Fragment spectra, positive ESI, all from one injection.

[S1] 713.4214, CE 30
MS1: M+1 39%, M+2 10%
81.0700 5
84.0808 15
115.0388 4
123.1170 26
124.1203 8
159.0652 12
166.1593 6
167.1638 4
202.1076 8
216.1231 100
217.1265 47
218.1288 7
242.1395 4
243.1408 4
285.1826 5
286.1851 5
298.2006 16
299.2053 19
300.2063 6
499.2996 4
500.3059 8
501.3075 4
Tentative composition C36H61N2O12+. Observed at 3.9 min.
Assigned peaks: 81.0700: C6H9+; 84.0808: C5H10N+; 115.0388: C5H7O3+; 123.1170: C9H15+; 159.0652: C7H11O4+; 166.1593: C11H20N+; 202.1076: C9H16NO4+; 216.1231: C10H18NO4+; 298.2006: C16H28NO4+; 500.3059: C22H46NO11+; 501.3075: C26H45O9+

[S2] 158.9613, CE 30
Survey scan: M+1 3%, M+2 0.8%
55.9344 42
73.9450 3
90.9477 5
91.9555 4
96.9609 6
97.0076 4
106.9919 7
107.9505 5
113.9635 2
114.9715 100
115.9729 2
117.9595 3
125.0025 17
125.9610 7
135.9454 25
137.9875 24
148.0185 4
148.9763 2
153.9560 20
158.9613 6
Reads as inorganic or metal-containing ion. Observed at 3.9 min.

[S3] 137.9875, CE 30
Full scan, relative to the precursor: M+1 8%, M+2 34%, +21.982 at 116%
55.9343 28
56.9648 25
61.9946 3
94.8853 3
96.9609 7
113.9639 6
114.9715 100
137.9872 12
Reads as inorganic or metal-containing ion. Observed at 4.0 min.

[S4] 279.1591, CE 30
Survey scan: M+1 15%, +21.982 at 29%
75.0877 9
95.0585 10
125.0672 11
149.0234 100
Ion C16H23O4+, likely [M+H]+ of C16H22O4; structure open. Class: Benzene and substituted derivatives. Observed at 3.9 min.
Assigned peaks: 149.0234: C8H5O3+ (loss of C8H18O)
Structure candidates for C16H22O4 [M+H]+, most likely first: 30% Diisobutyl phthalate, CC(C)COC(=O)c1ccccc1C(=O)OCC(C)C; 7% Dibutyl phthalate, CCCCOC(=O)c1ccccc1C(=O)OCCCC; 5% Octyl hydrogen phthalate, CCCCCCCCOC(=O)c1ccccc1C(=O)O; 4% MEHP, CCCCC(CC)COC(=O)c1ccccc1C(=O)O; 54% none of these

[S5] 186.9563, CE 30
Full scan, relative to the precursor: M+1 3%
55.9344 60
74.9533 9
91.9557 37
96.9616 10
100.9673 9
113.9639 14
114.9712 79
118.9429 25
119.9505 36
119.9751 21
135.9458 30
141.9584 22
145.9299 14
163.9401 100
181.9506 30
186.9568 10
Reads as inorganic or metal-containing ion. Observed at 4.0 min.

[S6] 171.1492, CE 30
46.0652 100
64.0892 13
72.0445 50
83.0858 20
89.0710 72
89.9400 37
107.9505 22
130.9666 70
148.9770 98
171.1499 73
Tentatively 3-Cyclohexyl-1,1-dimethylurea, CN(C)C(=O)NC1CCCCC1 (C9H18N2O, [M+H]+). The spectrum may be mixed. Observed at 4.0 min.
Assigned peaks: 46.0652: C2H8N+ (loss of C7H11NO); 72.0445: C3H6NO+ (loss of C6H13N); 83.0858: C6H11+ (loss of C3H8N2O); 89.0710: C3H9N2O+ (loss of C6H10); 171.1499: C9H19N2O+ precursor
Structure candidates for C9H18N2O [M+H]+, most likely first: 58% 3-Cyclohexyl-1,1-dimethylurea, CN(C)C(=O)NC1CCCCC1; 42% none of these

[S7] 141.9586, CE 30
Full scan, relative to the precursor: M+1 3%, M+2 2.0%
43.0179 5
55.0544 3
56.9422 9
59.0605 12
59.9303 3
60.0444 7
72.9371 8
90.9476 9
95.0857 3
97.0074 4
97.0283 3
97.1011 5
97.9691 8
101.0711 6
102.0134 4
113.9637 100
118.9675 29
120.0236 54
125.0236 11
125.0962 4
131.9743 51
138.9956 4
Reads as inorganic or metal-containing ion. Observed at 3.9 min.

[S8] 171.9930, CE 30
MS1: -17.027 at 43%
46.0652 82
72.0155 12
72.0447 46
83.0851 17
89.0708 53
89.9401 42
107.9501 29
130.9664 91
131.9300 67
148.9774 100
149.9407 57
Reads as inorganic or metal-containing ion. Observed at 3.9 min.

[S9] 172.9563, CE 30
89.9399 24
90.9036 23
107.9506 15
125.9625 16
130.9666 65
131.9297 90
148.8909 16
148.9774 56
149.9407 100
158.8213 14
Reads as inorganic or metal-containing ion. The spectrum may be mixed. Observed at 3.9 min.

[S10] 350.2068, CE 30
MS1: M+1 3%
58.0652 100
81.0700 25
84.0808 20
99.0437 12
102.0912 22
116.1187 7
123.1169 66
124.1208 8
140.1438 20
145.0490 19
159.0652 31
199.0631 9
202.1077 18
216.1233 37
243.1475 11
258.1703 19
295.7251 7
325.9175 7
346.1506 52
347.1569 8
Reads as multiply charged ion. Another ion of the same compound would help confirm this. Observed at 3.9 min.

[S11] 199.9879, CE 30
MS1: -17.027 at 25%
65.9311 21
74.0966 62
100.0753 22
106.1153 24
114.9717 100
Reads as iron adduct ion (FeC5H8N2O3+). This scan alone may not settle the call. Observed at 3.9 min.

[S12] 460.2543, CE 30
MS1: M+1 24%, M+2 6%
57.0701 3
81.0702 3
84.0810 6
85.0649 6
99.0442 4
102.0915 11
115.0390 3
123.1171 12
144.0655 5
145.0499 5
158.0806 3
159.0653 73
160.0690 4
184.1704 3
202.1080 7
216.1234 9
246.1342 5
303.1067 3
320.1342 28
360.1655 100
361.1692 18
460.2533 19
Ion C22H38NO9+, likely [M+H]+ of C22H37NO9; structure open. Observed at 4.0 min.
Assigned peaks: 84.0810: C5H10N+; 85.0649: C5H9O+; 99.0442: C5H7O2+; 102.0915: C5H12NO+; 123.1171: C9H15+; 144.0655: C6H10NO3+; 145.0499: C6H9O4+; 159.0653: C7H11O4+; 202.1080: C9H16NO4+; 216.1234: C10H18NO4+; 246.1342: C11H20NO5+; 320.1342: C13H22NO8+ (loss of C9H16O); 360.1655: C16H26NO8+ (loss of C6H12O); 460.2533: C22H38NO9+ precursor
Structure candidates for C22H37NO9 [M+H]+, most likely first: 18% COC(=O)CCC(=O)OCCOC(=O)CCC(=O)OCCN1C(C)(C)CC(O)CC1(C)C (in silico); 82% none of these

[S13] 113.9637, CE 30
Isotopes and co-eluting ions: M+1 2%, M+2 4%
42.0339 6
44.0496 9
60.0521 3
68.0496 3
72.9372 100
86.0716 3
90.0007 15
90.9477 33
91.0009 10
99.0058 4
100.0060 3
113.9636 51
Reads as iron adduct ion (FeC2H4NO+). Observed at 4.0 min.

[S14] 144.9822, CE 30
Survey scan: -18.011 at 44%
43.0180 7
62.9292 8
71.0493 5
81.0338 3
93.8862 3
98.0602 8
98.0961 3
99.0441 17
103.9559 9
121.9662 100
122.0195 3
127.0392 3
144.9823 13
Reads as inorganic or metal-containing ion. This scan alone may not settle the call. Observed at 3.9 min.

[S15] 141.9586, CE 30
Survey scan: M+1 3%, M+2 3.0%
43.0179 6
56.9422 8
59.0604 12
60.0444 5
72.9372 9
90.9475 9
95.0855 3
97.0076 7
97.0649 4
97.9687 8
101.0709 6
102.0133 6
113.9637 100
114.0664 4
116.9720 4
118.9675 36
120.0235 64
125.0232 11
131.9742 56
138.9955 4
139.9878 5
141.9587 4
Reads as inorganic or metal-containing ion. Observed at 4.0 min.

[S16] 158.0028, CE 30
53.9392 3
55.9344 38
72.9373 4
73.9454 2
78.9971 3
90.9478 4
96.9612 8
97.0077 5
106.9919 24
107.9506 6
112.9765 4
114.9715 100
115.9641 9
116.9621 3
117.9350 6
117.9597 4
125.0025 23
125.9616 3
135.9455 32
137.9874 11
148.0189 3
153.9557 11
Reads as inorganic or metal-containing ion. Observed at 4.0 min.

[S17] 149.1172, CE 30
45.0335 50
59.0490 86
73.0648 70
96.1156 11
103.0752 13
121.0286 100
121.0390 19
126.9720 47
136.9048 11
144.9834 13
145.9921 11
Ion C7H17O3+, likely [M+H]+ of C7H16O3; structure open. Class: Organooxygen compounds. The spectrum may be mixed. Observed at 4.0 min.
Assigned peaks: 45.0335: C2H5O+ (loss of C5H12O2); 59.0490: C3H7O+ (loss of C4H10O2); 73.0648: C4H9O+ (loss of C3H8O2); 103.0752: C5H11O2+ (loss of C2H6O)
Structure candidates for C7H16O3 [M+H]+, most likely first: 46% 1-ethoxy-2-(2-methoxyethoxy)ethane, CCOCCOCCOC; 54% none of these

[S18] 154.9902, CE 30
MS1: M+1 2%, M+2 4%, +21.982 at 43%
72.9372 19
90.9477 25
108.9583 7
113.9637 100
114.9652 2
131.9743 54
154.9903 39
Reads as inorganic or metal-containing ion. Observed at 3.9 min.

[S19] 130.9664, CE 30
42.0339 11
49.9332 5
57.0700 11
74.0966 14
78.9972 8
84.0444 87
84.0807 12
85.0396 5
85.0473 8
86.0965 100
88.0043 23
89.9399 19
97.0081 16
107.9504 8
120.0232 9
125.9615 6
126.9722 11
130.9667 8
Formula: undetermined. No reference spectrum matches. Observed at 3.9 min.

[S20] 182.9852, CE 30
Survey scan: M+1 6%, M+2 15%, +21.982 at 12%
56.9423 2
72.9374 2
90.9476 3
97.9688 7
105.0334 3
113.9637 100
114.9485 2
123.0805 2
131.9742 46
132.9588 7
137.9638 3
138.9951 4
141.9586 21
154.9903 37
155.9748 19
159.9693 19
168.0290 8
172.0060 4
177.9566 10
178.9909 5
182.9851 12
Reads as inorganic or metal-containing ion. Observed at 4.0 min.

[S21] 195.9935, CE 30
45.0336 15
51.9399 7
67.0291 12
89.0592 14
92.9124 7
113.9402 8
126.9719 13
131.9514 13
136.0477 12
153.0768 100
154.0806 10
Formula: undetermined. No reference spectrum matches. Observed at 3.9 min.

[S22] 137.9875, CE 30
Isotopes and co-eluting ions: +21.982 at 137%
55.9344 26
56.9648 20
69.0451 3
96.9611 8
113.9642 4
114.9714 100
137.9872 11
Reads as inorganic or metal-containing ion. Observed at 3.9 min.

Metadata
Acquired on: Thermo Orbitrap Exploris 120
Sample: strain: isolate ER1; method: positive ion mode; material: sterilized milk culture; group: thermophile; treatment: thermophilic isolate inoculated, 55 C for 48 hours; chromatography: Reversed phase; ACQUITY UPLC HSS T3 (150 x 2.1mm,1.8um)
Data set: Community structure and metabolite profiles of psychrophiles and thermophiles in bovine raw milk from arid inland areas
